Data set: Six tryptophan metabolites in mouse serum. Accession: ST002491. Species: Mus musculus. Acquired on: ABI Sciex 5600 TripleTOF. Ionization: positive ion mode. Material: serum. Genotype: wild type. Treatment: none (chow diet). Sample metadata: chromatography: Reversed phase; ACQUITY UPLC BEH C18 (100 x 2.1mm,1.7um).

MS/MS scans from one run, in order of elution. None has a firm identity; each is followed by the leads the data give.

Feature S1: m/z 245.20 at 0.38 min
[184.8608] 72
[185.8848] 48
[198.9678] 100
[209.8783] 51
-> Reads as inorganic or metal-containing ion. A better scan would help confirm this. (p = 0.78)

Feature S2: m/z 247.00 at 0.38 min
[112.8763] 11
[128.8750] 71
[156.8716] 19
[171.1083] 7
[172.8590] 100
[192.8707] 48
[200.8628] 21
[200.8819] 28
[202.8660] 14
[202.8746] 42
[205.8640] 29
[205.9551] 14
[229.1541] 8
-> Reads as inorganic or metal-containing ion. A better scan would help confirm this. (p = 0.78)

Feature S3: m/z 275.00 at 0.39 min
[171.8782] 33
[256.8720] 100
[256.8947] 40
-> Reads as inorganic or metal-containing ion. A better scan would help confirm this. (p = 0.78)

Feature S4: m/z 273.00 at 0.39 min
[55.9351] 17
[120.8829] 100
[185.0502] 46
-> Reads as inorganic or metal-containing ion. A better scan would help confirm this. (p = 0.78)

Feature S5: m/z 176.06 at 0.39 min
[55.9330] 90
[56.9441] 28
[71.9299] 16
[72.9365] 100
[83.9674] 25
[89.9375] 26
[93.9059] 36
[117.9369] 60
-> Reads as inorganic or metal-containing ion. (p = 0.80)

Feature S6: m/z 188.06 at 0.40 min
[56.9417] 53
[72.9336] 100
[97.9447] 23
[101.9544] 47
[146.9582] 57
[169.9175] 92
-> Reads as inorganic or metal-containing ion. A better scan would help confirm this. (p = 0.78)

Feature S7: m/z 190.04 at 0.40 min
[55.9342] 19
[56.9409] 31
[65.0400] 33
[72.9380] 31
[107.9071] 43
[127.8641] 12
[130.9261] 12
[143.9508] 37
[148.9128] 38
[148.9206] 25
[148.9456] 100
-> Reads as inorganic or metal-containing ion. A better scan would help confirm this. (p = 0.78)

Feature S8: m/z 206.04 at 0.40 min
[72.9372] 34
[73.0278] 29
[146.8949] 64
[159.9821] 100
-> Reads as inorganic or metal-containing ion. A better scan would help confirm this. (p = 0.78)

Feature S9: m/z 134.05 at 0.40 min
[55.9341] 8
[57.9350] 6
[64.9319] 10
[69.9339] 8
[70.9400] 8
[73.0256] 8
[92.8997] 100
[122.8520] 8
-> Reads as inorganic or metal-containing ion. (p = 0.80)

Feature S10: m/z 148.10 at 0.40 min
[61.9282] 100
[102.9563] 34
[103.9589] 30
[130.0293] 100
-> Reads as inorganic or metal-containing ion. A better scan would help confirm this. (p = 0.78)

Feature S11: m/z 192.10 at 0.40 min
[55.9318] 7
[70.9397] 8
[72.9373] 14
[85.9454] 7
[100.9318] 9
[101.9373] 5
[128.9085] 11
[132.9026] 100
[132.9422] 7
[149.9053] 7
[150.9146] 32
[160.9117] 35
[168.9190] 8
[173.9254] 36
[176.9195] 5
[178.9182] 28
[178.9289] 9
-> Reads as inorganic or metal-containing ion. (p = 0.80) The spectrum may be mixed.

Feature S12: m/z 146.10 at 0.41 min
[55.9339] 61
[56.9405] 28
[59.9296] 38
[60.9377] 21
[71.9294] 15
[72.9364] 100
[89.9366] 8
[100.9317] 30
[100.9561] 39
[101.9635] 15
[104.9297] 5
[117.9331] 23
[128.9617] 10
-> Reads as inorganic or metal-containing ion. (p = 0.80)

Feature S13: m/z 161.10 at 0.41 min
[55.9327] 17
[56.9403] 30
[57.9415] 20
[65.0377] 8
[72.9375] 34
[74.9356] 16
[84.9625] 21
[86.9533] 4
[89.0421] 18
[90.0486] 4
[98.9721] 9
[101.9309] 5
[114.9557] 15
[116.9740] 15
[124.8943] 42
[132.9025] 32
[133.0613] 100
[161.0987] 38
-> Reads as inorganic or metal-containing ion. (p = 0.80)

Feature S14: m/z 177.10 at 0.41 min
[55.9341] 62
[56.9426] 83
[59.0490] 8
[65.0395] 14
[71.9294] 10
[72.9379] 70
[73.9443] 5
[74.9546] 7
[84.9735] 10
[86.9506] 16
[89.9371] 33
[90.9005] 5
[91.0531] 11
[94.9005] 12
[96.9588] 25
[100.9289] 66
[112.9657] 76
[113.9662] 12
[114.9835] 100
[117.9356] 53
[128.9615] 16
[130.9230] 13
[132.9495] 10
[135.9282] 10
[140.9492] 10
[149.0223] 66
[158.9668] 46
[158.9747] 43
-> Reads as inorganic or metal-containing ion. (p = 0.80)

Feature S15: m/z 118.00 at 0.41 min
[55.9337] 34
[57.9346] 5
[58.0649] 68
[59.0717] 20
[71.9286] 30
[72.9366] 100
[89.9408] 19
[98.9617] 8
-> Reads as inorganic or metal-containing ion. (p = 0.80)

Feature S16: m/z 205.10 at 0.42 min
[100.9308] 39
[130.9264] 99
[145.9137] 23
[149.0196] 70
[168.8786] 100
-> Reads as inorganic or metal-containing ion. A better scan would help confirm this. (p = 0.78)
